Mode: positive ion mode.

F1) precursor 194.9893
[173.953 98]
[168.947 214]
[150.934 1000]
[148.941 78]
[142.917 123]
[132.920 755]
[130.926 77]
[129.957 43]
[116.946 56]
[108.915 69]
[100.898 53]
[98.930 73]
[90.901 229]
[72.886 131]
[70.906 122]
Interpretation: Likely inorganic or metal-containing ion. (p = 0.80). RT 1 s.

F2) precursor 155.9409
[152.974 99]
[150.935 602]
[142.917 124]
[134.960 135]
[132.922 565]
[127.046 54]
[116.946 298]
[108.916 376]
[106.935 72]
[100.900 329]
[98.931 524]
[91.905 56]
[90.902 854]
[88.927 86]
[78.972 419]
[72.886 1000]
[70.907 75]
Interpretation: Likely inorganic or metal-containing ion. (p = 0.80). RT 2 s.

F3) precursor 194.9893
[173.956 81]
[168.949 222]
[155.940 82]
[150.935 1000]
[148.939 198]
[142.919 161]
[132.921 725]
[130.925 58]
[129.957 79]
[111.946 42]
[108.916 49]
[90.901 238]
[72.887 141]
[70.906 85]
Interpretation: Likely inorganic or metal-containing ion. (p = 0.80). RT 5 s.

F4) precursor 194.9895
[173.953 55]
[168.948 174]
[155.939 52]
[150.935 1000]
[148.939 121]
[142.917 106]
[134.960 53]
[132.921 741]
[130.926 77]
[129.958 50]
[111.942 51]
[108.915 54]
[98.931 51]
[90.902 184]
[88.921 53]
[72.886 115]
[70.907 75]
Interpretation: Likely inorganic or metal-containing ion. (p = 0.80). RT 7 s.

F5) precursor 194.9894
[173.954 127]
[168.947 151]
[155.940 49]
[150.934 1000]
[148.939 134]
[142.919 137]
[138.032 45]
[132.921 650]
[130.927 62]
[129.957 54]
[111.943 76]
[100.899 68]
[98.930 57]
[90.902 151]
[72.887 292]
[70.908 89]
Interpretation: Likely inorganic or metal-containing ion. (p = 0.80). RT 9 s.

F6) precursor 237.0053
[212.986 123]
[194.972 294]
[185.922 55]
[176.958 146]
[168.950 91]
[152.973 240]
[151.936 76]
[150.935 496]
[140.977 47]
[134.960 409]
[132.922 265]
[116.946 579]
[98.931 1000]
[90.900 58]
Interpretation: Likely inorganic or metal-containing ion. (p = 0.80). RT 10 s.

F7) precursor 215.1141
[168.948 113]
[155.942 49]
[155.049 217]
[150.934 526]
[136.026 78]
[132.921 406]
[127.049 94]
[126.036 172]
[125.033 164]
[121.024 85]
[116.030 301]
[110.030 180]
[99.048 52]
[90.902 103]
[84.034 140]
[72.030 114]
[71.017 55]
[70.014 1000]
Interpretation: Likely inorganic or metal-containing ion. This scan alone may not settle the call. (p = 0.77). RT 24 s.

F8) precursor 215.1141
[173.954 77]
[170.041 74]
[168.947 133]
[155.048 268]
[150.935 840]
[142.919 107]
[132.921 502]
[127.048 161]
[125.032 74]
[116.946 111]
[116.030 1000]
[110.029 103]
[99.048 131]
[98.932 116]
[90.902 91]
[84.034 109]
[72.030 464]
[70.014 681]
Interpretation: Likely inorganic or metal-containing ion. This scan alone may not settle the call. (p = 0.78). RT 28 s.

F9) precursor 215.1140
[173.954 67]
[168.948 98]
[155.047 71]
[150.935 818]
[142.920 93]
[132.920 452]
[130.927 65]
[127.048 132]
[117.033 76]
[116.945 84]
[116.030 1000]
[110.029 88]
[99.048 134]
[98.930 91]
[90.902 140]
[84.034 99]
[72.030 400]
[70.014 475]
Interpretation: Likely inorganic or metal-containing ion. This scan alone may not settle the call. (p = 0.78). RT 30 s.

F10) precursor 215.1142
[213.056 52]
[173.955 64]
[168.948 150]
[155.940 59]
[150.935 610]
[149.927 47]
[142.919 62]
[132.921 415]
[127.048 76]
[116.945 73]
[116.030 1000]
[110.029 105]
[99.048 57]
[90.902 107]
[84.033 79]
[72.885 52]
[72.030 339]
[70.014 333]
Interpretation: Likely inorganic or metal-containing ion. This scan alone may not settle the call. (p = 0.78). RT 31 s.

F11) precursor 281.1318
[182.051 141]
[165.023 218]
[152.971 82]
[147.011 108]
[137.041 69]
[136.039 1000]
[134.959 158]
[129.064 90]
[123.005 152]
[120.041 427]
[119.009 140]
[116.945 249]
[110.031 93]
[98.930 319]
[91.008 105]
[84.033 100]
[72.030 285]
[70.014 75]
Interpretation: Likely metal adduct ion. (p = 0.59). RT 39 s.

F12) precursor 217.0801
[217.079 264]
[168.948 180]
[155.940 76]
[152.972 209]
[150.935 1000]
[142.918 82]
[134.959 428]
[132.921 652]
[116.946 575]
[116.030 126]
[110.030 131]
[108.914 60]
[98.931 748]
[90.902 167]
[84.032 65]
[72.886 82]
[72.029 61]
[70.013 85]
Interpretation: Likely inorganic or metal-containing ion. (p = 0.80). RT 46 s.

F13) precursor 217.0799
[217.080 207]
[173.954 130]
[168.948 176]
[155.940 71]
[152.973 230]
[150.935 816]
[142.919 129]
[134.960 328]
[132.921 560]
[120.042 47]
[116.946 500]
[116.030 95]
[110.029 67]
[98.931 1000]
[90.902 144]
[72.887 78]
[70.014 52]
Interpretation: Likely inorganic or metal-containing ion. (p = 0.80). RT 48 s.

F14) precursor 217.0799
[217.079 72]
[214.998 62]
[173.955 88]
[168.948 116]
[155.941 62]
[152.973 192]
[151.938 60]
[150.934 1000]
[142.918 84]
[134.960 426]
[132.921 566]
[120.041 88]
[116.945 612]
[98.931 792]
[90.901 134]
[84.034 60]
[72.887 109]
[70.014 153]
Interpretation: Likely inorganic or metal-containing ion. (p = 0.80). RT 50 s.

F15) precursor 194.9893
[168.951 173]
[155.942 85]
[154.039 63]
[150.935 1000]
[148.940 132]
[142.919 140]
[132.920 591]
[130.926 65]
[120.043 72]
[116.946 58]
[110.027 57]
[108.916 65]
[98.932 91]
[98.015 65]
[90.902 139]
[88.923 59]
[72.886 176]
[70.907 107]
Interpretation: Likely inorganic or metal-containing ion. (p = 0.80). RT 91 s.

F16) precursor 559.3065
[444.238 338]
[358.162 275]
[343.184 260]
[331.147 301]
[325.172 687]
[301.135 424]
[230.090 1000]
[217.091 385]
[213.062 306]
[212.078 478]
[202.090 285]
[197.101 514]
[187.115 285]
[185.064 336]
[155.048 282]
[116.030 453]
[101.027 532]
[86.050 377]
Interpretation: No confident formula. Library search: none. RT 93 s.

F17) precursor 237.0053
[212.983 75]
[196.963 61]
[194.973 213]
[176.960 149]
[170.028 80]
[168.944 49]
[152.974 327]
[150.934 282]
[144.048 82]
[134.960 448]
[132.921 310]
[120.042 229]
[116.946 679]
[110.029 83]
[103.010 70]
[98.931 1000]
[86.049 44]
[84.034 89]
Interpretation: Likely inorganic or metal-containing ion. (p = 0.80). RT 93 s.

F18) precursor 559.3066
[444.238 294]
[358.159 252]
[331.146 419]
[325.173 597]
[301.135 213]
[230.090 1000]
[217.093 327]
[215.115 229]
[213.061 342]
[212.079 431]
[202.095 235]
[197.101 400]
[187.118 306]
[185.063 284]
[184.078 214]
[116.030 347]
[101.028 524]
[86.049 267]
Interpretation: No confident formula. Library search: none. RT 95 s.

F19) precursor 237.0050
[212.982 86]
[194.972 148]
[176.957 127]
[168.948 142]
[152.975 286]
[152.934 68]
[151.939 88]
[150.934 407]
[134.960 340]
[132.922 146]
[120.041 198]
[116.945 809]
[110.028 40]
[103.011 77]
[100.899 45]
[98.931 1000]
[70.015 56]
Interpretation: Likely inorganic or metal-containing ion. (p = 0.80). RT 95 s.

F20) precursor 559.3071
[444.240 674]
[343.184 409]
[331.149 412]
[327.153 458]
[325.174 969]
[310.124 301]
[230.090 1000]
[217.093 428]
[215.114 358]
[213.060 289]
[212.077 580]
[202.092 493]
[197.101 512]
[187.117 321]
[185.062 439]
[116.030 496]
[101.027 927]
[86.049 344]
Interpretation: No confident formula. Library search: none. RT 96 s.

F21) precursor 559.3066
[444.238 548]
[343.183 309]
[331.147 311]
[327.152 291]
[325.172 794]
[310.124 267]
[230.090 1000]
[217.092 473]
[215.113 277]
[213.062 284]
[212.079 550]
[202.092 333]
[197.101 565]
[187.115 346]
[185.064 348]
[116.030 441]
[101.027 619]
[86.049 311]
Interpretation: No confident formula. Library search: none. RT 98 s.

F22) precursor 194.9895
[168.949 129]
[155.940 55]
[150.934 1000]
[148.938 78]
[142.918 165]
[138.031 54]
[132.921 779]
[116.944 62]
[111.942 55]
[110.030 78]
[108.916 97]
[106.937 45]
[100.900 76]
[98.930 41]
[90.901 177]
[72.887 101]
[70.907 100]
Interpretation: Likely inorganic or metal-containing ion. (p = 0.80). RT 100 s.

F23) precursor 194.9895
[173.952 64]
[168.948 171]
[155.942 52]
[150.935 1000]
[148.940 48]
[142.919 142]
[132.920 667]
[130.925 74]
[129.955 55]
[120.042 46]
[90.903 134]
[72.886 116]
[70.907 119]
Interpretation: Likely inorganic or metal-containing ion. (p = 0.80). RT 102 s.

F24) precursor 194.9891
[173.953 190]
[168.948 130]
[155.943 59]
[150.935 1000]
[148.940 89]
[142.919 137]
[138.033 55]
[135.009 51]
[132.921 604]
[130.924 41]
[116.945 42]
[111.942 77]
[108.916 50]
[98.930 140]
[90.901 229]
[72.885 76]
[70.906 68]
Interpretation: Likely inorganic or metal-containing ion. (p = 0.80). RT 104 s.

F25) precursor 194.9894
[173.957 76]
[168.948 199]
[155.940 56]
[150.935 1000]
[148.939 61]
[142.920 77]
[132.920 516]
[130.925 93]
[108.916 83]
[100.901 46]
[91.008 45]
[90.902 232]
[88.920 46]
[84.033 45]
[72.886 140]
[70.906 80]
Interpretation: Likely inorganic or metal-containing ion. (p = 0.80). RT 105 s.

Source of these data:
Sample origin: Paenibacillus peoriae
Mass spectrometer: impact HD
Preparation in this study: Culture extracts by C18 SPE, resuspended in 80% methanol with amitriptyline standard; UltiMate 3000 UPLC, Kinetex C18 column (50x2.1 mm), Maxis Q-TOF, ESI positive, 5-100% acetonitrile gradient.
Strain: DSM 8320
Setting: growth temperature 28 C
Medium: DSMZ medium 830
Extract: methanol
Data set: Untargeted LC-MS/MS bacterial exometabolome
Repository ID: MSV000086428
